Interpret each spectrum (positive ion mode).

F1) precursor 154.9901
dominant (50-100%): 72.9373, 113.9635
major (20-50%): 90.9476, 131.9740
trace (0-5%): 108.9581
Likely inorganic or metal-containing ion. (p = 0.80). Eluted at 0.2 min.

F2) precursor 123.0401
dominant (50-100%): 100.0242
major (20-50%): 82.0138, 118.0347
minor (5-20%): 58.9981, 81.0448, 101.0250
Probably not a sample metabolite as such: magnesium adduct ion, MgC4H7N2O+. (p = 0.89). Eluted at 0.2 min.

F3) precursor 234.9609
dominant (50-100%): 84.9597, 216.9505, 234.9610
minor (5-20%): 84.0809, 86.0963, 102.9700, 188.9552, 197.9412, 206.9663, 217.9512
Likely inorganic or metal-containing ion. (p = 0.80). Eluted at 0.2 min.

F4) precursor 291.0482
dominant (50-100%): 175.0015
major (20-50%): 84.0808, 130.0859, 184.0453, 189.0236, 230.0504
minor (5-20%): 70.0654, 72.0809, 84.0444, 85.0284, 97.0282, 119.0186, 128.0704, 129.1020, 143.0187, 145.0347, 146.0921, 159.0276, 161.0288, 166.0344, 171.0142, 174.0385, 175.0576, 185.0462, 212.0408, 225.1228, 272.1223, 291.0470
Ion formula probably C10H12KN4O4+. This ion alone may not settle the call. (p = 0.65). Eluted at 0.3 min.
Peak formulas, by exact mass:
70.0654 = C4H8N+
72.0809 = C4H10N+
84.0444 = C4H6NO+
84.0808 = C5H10N+
85.0284 = C4H5O2+
97.0282 = C5H5O2+
128.0704 = C6H10NO2+
171.0142 = C4H3N4O4+
291.0470 = precursor

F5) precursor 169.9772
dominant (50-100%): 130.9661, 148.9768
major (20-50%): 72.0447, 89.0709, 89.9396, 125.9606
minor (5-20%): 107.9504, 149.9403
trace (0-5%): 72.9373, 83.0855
Likely inorganic or metal-containing ion. (p = 0.80). Eluted at 0.1 min.

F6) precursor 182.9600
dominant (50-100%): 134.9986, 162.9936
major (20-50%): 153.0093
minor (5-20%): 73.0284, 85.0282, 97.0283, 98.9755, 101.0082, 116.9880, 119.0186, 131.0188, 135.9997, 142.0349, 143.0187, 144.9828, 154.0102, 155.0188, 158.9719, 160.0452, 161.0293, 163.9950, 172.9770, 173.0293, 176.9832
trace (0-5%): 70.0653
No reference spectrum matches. Formula: undetermined. Eluted at 0.2 min.

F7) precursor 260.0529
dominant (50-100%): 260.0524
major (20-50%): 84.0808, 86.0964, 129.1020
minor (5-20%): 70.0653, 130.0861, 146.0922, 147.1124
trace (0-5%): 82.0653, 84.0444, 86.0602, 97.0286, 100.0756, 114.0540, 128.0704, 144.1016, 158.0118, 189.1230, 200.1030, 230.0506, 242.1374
Ion formula probably C8H15KNO6+. This ion alone may not settle the call. (p = 0.56). Eluted at 0.3 min.
Peak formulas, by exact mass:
70.0653 = C4H8N+
82.0653 = C5H8N+
84.0444 = C4H6NO+
84.0808 = C5H10N+
86.0602 = C4H8NO+
86.0964 = C5H12N+
97.0286 = C5H5O2+
100.0756 = C5H10NO+
114.0540 = C5H8NO2+
128.0704 = C6H10NO2+
130.0861 = C6H12NO2+
260.0524 = precursor

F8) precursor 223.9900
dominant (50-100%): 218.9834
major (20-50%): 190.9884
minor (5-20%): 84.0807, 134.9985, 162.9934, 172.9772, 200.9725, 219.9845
Likely metal adduct ion. (p = 0.58). Eluted at 0.2 min.

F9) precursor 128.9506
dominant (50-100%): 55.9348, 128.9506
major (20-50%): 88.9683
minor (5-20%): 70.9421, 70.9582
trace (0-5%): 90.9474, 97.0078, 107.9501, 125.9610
Likely inorganic or metal-containing ion. (p = 0.80). Eluted at 0.1 min.

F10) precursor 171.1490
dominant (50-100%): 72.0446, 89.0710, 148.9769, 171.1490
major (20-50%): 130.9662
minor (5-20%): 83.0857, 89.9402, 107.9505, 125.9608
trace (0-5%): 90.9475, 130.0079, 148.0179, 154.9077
Ion formula probably C9H19N2O+. Eluted at 0.1 min.

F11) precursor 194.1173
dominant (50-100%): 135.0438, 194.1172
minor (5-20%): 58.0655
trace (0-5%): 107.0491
Tentatively (4-carboxyphenyl)methyl-trimethylazanium, C[N+](C)(C)Cc1ccc(C(=O)O)cc1 or a related isomer (C11H16NO2, [M]+). (p = 0.52). Eluted at 0.1 min.
Ranked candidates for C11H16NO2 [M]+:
(4-carboxyphenyl)methyl-trimethylazanium, C[N+](C)(C)Cc1ccc(C(=O)O)cc1 (0.35)
(3-carboxyphenyl)methyl-trimethylazanium, C[N+](C)(C)Cc1cccc(C(=O)O)c1 (0.06)
not listed (0.59)
Peak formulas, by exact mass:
58.0655 = C3H8N+
107.0491 = C7H7O+
135.0438 = C8H7O2+
194.1172 = precursor

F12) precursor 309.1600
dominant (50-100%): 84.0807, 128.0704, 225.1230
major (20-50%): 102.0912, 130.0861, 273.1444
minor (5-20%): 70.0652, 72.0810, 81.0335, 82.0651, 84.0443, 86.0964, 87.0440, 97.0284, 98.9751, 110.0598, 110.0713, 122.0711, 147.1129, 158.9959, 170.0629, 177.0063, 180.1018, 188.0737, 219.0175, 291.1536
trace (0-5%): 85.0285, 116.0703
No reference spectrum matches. Formula: undetermined. By mass alone: 147.1129 C6H15N2O2+, 130.0861 C6H12NO2+, 128.0704 C6H10NO2+, 122.0711 C6H8N3+, 102.0912 C5H12NO+, 97.0284 C5H5O2+, 87.0440 C4H7O2+, 86.0964 C5H12N+, 84.0807 C5H10N+, 84.0443 C4H6NO+, 82.0651 C5H8N+, 81.0335 C5H5O+, 72.0810 C4H10N+, 70.0652 C4H8N+. Eluted at 0.3 min.

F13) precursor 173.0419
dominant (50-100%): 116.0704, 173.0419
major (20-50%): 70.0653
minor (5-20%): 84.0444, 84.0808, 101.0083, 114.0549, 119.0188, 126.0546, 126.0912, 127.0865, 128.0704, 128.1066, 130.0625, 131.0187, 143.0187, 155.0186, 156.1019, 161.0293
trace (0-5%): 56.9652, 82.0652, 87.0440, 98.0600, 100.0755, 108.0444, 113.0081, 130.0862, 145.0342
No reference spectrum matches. Formula: undetermined. By mass alone: 87.0440 C4H7O2+. Eluted at 0.3 min.

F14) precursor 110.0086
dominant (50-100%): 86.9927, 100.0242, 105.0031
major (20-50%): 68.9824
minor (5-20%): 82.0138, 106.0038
Probably not a sample metabolite as such: magnesium adduct ion, MgC3H4NO2+. (p = 0.96). Eluted at 0.2 min.

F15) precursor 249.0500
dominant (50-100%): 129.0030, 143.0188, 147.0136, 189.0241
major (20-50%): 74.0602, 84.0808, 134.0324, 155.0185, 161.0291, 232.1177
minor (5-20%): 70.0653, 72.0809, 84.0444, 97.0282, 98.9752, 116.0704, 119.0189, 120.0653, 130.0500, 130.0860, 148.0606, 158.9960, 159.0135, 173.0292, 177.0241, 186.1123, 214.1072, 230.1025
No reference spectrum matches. Formula: undetermined. By mass alone: 130.0500 C5H8NO3+, 97.0282 C5H5O2+, 84.0444 C4H6NO+, 74.0602 C3H8NO+, 70.0653 C4H8N+. Eluted at 0.3 min.

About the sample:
Source: Mus musculus
Mass spectrometer: Q Exactive
Study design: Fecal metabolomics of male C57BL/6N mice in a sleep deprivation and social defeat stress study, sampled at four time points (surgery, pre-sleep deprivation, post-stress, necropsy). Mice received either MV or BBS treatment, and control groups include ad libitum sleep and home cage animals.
Run details: method: C18 reverse phase, positive mode, Q Exactive; extract: methanol-water (1:1); sleep: ad libitum; strain: C57BL/6N; treatment: BBS (control); latitude and longitude as deposited: 42.06 N, 87.67 W; material: stool; time: necropsy
Title: ONR Primary - Stool
